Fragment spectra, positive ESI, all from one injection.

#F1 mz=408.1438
[(84.0442,16.19) = C4H6NO+|(102.0547,17.60) = C4H8NO2+|(104.0526,36.01) = C4H10NS+|(112.0392,7.15) = C5H6NO2+|(122.0599,11.91) = C7H8NO+|(130.0498,23.24) = C5H8NO3+|(133.0316,52.05) = C5H9O2S+|(150.0582,100.00) = C5H12NO2S+|(168.0654,20.72) = C8H10NO3+|(170.0631,4.63) = C8H12NOS+|(199.0711,8.19) = C8H11N2O4+|(216.0689,24.05) = C9H14NO3S+|(262.0741,9.81) = C10H16NO5S+|(279.1010,31.27) = C10H19N2O5S+]
Annotation: Tentatively gamma-Glutamyl-gamma-glutamyl-methionine, CSCCC(NC(=O)CCC(NC(=O)CCC(N)C(=O)O)C(=O)O)C(=O)O (C15H25N3O8S, [M+H]+). Class: Carboxylic acids and derivatives. Eluted at 153 s.
Structure candidates for C15H25N3O8S [M+H]+, most likely first: gamma-Glutamyl-gamma-glutamyl-methionine, CSCCC(NC(=O)CCC(NC(=O)CCC(N)C(=O)O)C(=O)O)C(=O)O, p=0.53; none of these, p=0.47

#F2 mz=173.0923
[(70.0649,100.00) = C4H8N+|(72.9369,16.02)|(90.9475,10.12)]
Annotation: Tentatively H-pro-gly-oh, O=C(O)CNC(=O)C1CCCN1 or a related isomer (C7H12N2O3, [M+H]+). Eluted at 153 s.
Structure candidates for C7H12N2O3 [M+H]+, most likely first: H-pro-gly-oh, O=C(O)CNC(=O)C1CCCN1, p=0.60; none of these, p=0.40

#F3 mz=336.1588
[(60.0443,8.60) = C2H6NO+|(61.0104,5.06) = C2H5S+|(70.0650,12.57) = C4H8N+|(72.0806,11.74) = C4H10N+|(84.0441,4.06) = C4H6NO+|(84.0807,5.02) = C5H10N+|(86.0963,4.17) = C5H12N+|(87.0552,26.34) = C3H7N2O+|(104.0531,7.40) = C4H10NS+|(130.0502,6.60) = C5H8NO3+|(134.0966,4.68) = C9H12N+|(143.0816,100.00) = C6H11N2O2+|(189.1037,4.96)|(191.0851,20.90) = C7H15N2O2S+]
Annotation: Tentatively Ser-Met-Val, CSCCC(NC(=O)C(N)CO)C(=O)NC(C(=O)O)C(C)C or a related isomer (C13H25N3O5S, [M+H]+). Eluted at 155 s.
Structure candidates for C13H25N3O5S [M+H]+, most likely first: Ser-Met-Val, CSCCC(NC(=O)C(N)CO)C(=O)NC(C(=O)O)C(C)C, p=0.42; none of these, p=0.58

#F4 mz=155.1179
[(53.0384,4.07) = C4H5+|(55.0540,90.09) = C4H7+|(60.0442,16.37) = C2H6NO+ (loss of C6H9N)|(68.0492,4.85) = C4H6N+ (loss of C4H9NO)|(69.0696,5.07) = C5H9+ (loss of C3H6N2O)|(70.0649,35.35) = C4H8N+ (loss of C4H7NO)|(72.9369,100.00)|(79.0540,9.95) = C6H7+ (loss of C2H8N2O)|(81.0571,6.84)|(82.0649,21.44) = C5H8N+ (loss of C3H7NO)|(90.9475,42.97)|(96.0806,75.98) = C6H10N+ (loss of C2H5NO)|(97.0884,34.55)|(113.1072,42.82) = C6H13N2+ (loss of C2H2O)|(113.9636,26.83)|(127.0865,4.79) = C6H11N2O+ (loss of C2H4)|(155.1179,26.34) = C8H15N2O+ (precursor)]
Annotation: Ion formula probably C8H15N2O+. Eluted at 156 s.

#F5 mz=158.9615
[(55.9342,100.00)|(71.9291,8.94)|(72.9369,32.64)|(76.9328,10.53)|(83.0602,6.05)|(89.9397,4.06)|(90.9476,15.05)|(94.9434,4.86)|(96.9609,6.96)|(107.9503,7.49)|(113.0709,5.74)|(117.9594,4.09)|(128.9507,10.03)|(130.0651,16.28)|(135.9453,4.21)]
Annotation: Reads as inorganic or metal-containing ion. Eluted at 157 s.

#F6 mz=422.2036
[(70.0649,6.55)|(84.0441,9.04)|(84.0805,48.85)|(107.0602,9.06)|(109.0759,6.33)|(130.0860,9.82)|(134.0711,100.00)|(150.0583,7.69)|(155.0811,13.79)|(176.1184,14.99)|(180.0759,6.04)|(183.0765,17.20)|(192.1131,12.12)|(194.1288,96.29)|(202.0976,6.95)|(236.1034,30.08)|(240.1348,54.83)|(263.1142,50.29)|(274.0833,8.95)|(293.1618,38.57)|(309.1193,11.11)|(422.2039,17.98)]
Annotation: By mass alone: 155.0811 C7H11N2O2+, 134.0711 C7H8N3+, 130.0860 C6H12NO2+, 109.0759 C6H9N2+, 107.0602 C6H7N2+, 84.0805 C5H10N+, 84.0441 C4H6NO+, 70.0649 C4H8N+. Commonly read as 84.0805 (lysine or pipecolate immonium), though other structures fit. Tentative formulas, best first: C19H28N5O6+, score 0.45. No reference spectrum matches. Eluted at 158 s.

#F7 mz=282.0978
[(70.0285,12.57) = C3H4NO+|(70.0649,4.13) = C4H8N+|(71.0319,4.53)|(73.0283,4.79) = C3H5O2+|(84.0806,7.23) = C5H10N+|(91.0542,9.71) = C7H7+|(100.0392,9.13) = C4H6NO2+|(101.0232,21.13) = C4H5O3+|(107.0492,4.09) = C7H7O+|(119.0491,29.96) = C8H7O+|(120.0807,26.29) = C8H10N+|(121.0841,32.86)|(123.0440,21.30) = C7H7O2+|(134.0965,9.00) = C9H12N+|(136.0757,100.00) = C8H10NO+|(147.0443,9.75) = C9H7O2+|(148.0951,4.80)|(165.0547,16.89) = C9H9O3+|(167.0894,5.68)|(200.0707,5.48) = C12H10NO2+ (loss of CH6O4)|(218.0818,12.26) = C12H12NO3+ (loss of CH2O2 + H2O)]
Annotation: Ion formula probably C13H16NO6+. Class: Carboxylic acids and derivatives. Eluted at 158 s.

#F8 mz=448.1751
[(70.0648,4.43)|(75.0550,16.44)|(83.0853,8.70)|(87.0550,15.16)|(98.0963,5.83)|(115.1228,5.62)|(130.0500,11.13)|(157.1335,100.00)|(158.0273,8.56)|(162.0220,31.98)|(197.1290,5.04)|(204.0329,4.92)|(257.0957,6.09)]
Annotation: By mass alone: 157.1335 C8H17N2O+, 130.0500 C5H8NO3+, 115.1228 C6H15N2+, 98.0963 C6H12N+, 87.0550 C3H7N2O+, 83.0853 C6H11+, 75.0550 C2H7N2O+. Tentative formulas, best first: C18H30N3O8S+, score 0.47. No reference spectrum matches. Eluted at 159 s.

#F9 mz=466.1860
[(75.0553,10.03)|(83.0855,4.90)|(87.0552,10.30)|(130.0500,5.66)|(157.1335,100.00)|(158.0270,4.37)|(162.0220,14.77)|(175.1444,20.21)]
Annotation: Tentative formulas, best first: C18H32N3O9S+, score 0.65. Top candidate: [M+H]+ of C18H31N3O9S. Assuming C18H32N3O9S+: main product ions: 175.1444 C8H19N2O2+, 162.0220 C5H8NO3S+, 158.0270 C6H8NO2S+, 157.1335 C8H17N2O+, 130.0500 C5H8NO3+, 87.0552 C3H7N2O+, 83.0855 C6H11+, 75.0553 C2H7N2O+. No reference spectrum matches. Eluted at 160 s.

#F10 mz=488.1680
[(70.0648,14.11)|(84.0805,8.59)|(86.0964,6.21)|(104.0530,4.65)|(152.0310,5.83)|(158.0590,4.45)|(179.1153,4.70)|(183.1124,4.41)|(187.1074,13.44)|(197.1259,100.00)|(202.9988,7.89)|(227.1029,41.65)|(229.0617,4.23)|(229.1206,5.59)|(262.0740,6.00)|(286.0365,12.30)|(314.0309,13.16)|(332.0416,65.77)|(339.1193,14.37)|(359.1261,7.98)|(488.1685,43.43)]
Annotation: By mass alone: 86.0964 C5H12N+, 84.0805 C5H10N+, 70.0648 C4H8N+. No confident formula. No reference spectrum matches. Eluted at 160 s.

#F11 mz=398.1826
[(70.0648,6.31) = C4H8N+|(84.0805,5.34) = C5H10N+|(95.0602,100.00) = C5H7N2+|(124.0867,10.93) = C6H10N3+|(136.0869,11.61) = C7H10N3+|(180.0770,14.45) = C8H10N3O2+|(230.1275,4.12)|(304.1307,4.26)]
Annotation: C20H24N5O4+; most likely C20H23N5O4 as [M+H]+. No structure assigned. Eluted at 160 s.

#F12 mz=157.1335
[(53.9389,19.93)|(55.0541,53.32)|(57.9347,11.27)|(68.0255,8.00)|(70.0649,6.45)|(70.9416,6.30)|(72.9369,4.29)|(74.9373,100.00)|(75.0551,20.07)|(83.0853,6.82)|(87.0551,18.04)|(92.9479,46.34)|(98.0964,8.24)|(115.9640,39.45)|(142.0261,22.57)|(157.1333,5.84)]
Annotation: C8H17N2O+; most likely C8H16N2O as [M+H]+. No structure assigned. Much of the strong signal is not assigned to this ion. Eluted at 161 s.

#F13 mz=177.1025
[(55.9342,27.47)|(72.9368,6.04)|(80.0492,11.54) = C5H6N+ (loss of C5H7NO)|(90.9473,6.23)|(107.0604,5.94) = C6H7N2+ (loss of C4H6O)|(121.0759,4.27) = C7H9N2+ (loss of C3H4O)|(127.0500,22.25)|(128.9504,7.05)|(139.0861,6.51) = C7H11N2O+ (loss of C3H2)|(149.1072,100.00) = C9H13N2+ (loss of CO)|(177.1023,6.85) = C10H13N2O+ (precursor)]
Annotation: Ion formula probably C10H13N2O+. Eluted at 162 s.

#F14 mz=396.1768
[(72.0805,10.68) = C4H10N+|(84.0805,4.48) = C5H10N+|(118.0861,5.99) = C5H12NO2+|(119.0489,5.55) = C8H7O+|(136.0757,100.00) = C8H10NO+|(187.1081,5.47) = C8H15N2O3+|(207.1131,5.83) = C11H15N2O2+|(233.0925,17.38) = C12H13N2O3+|(233.1146,6.60)|(251.1030,11.75) = C12H15N2O4+|(279.0980,8.30) = C13H15N2O5+]
Annotation: Tentatively Tyr-Asp-Val, CC(C)C(NC(=O)C(CC(=O)O)NC(=O)C(N)Cc1ccc(O)cc1)C(=O)O or a related isomer (C18H25N3O7, [M+H]+). Eluted at 163 s.
Structure candidates for C18H25N3O7 [M+H]+, most likely first: Tyr-Asp-Val, CC(C)C(NC(=O)C(CC(=O)O)NC(=O)C(N)Cc1ccc(O)cc1)C(=O)O, p=0.63; none of these, p=0.37

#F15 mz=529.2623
[(86.0962,18.68) = C5H12N+|(173.0922,100.00) = C7H13N2O3+|(244.0920,4.71) = C9H14N3O5+|(255.1350,4.42) = C13H15N6+|(258.1452,5.97) = C11H20N3O4+|(286.1415,6.62)|(311.1722,6.84)|(329.1829,27.56)|(357.1763,11.19) = C15H25N4O6+]
Annotation: C22H37N6O9+; most likely C22H36N6O9 as [M+H]+. No structure assigned. Class: Carboxylic acids and derivatives. A better scan would help confirm this. Eluted at 163 s.

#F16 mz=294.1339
[(67.0544,9.20) = C5H7+|(70.0654,10.03) = C4H8N+|(84.0812,18.63) = C5H10N+|(91.0546,15.05) = C7H7+|(103.0548,20.00) = C8H7+|(105.0701,11.10) = C8H9+|(110.0609,7.73) = C6H8NO+|(111.0442,8.69) = C6H7O2+|(119.0736,53.17) = C8H9N+•|(120.0815,100.00) = C8H10N+|(127.0636,17.47)|(131.0503,9.69)|(147.0920,11.33)|(149.1084,41.38)|(166.0872,13.00) = C9H12NO2+|(170.0975,35.82)|(184.1130,11.33)|(202.1229,8.11) = C13H16NO+ (loss of C2H4O4)|(212.1077,12.12) = C14H14NO+ (loss of CH6O4)|(230.1194,30.37)|(248.1304,66.36)|(294.1382,14.61)]
Annotation: C15H20NO5+; most likely C15H19NO5 as [M+H]+. No structure assigned. A better scan would help confirm this. Eluted at 164 s.

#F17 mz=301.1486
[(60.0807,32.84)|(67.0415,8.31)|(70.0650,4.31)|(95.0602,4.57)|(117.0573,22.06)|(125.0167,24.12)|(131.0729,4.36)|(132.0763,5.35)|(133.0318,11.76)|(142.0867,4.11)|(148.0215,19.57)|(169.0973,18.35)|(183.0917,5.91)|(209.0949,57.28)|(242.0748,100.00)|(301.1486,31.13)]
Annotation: Mass differences fit C3H9N to 242.0748. Tentative formulas, best first: C16H21N4S+, score 0.65. Top candidate: [M+H]+ of C16H20N4S. Assuming C16H21N4S+: assigned ions: 242.0748 C13H12N3S+, 183.0917 C12H11N2+, 148.0215 C8H6NS+, 125.0167 C5H5N2S+, 95.0602 C5H7N2+, 70.0650 C4H8N+, 60.0807 C3H10N+. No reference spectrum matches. Eluted at 165 s.

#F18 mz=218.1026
[(55.0177,9.16) = C3H3O+|(55.0541,15.15) = C4H7+|(72.0806,100.00) = C4H10N+ valine immonium|(73.0282,10.82) = C3H5O2+|(100.0392,21.36) = C4H6NO2+|(101.0232,25.59) = C4H5O3+ (piece *C(=O)CCC(=O)O)|(154.0864,13.51) = C8H12NO2+ (loss of CH2O2 + H2O)]
Annotation: [M+H]+ of C9H15NO5, probably 2-(3-carboxypropanoylamino)-3-methylbutanoic acid, CC(C)C(NC(=O)CCC(=O)O)C(=O)O. Class: Carboxylic acids and derivatives. Eluted at 165 s.
Structure candidates for C9H15NO5 [M+H]+, most likely first: 2-(3-carboxypropanoylamino)-3-methylbutanoic acid, CC(C)C(NC(=O)CCC(=O)O)C(=O)O, p=0.71; none of these, p=0.29

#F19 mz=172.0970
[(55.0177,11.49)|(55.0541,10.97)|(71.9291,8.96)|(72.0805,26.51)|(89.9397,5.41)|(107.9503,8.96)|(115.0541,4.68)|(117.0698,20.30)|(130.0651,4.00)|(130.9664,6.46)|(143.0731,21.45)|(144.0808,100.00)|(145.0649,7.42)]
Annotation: Ion formula probably C8H14NO3+. May be an in-source fragment. Much of the strong signal is not assigned to this ion. Eluted at 166 s.

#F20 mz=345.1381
[(60.0805,23.23) = C3H10N+|(67.0416,4.17)|(70.0648,10.74) = C4H8N+|(95.0601,4.07) = C5H7N2+|(117.0570,15.08) = C8H7N+•|(125.0165,15.11) = C5H5N2S+|(148.0214,15.55) = C8H6NS+|(209.0950,48.90) = C13H11N3+•|(242.0749,100.00) = C13H12N3S+|(301.1486,19.59) = C16H21N4S+ (loss of CO2)]
Annotation: Ion formula probably C17H21N4O2S+. Eluted at 166 s.
Structure candidates for C17H21N4O2S [M]+, most likely first: C[N+](C)(C)C(Cc1cnc(Sc2c[nH]c3ccccc23)[nH]1)C(=O)O (in silico), p=0.15; none of these, p=0.85

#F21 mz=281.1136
[(70.0286,26.22) = C3H4NO+|(74.0235,7.03) = C2H4NO2+|(120.0807,100.00) = C8H10N+|(166.0864,13.40) = C9H12NO2+|(176.1184,6.33)|(235.1088,4.32)]
Annotation: Likely Asp-Phe, NC(CC(=O)O)C(=O)NC(Cc1ccccc1)C(=O)O or a close isomer (C13H16N2O5, [M+H]+). Class: Carboxylic acids and derivatives. Eluted at 166 s.
Structure candidates for C13H16N2O5 [M+H]+, most likely first: Asp-Phe, NC(CC(=O)O)C(=O)NC(Cc1ccccc1)C(=O)O, p=0.70; beta-aspartyl-phenylalanine, NC(CC(=O)NC(Cc1ccccc1)C(=O)O)C(=O)O, p=0.09; none of these, p=0.21

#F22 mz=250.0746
[(55.0178,9.50) = C3H3O+|(56.0494,100.00) = C3H6N+|(61.0106,52.10) = C2H5S+|(73.0283,9.69) = C3H5O2+|(101.0233,33.06) = C4H5O3+ (piece *C(=O)CCC(=O)O)|(102.0549,5.94) = C4H8NO2+|(104.0528,41.75) = C4H10NS+|(110.0604,4.52) = C6H8NO+|(126.0550,5.24) = C6H8NO2+|(133.0319,20.08) = C5H9O2S+ (piece *C(CCSC)C(=O)O)|(138.0553,13.01) = C7H8NO2+|(150.0586,7.78) = C5H12NO2S+ (piece *NC(CCSC)C(=O)O)|(184.0608,8.63) = C8H10NO4+ (loss of CH6OS)]
Annotation: [M+H]+ of C9H15NO5S, probably N-succinyl methionine, CSCCC(NC(=O)CCC(=O)O)C(=O)O. Class: Carboxylic acids and derivatives. Eluted at 167 s.
Structure candidates for C9H15NO5S [M+H]+, most likely first: N-succinyl methionine, CSCCC(NC(=O)CCC(=O)O)C(=O)O, p=0.74; none of these, p=0.26

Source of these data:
Organism: Amycolatopsis japonicum
Acquired on: Orbitrap ID-X
Preparation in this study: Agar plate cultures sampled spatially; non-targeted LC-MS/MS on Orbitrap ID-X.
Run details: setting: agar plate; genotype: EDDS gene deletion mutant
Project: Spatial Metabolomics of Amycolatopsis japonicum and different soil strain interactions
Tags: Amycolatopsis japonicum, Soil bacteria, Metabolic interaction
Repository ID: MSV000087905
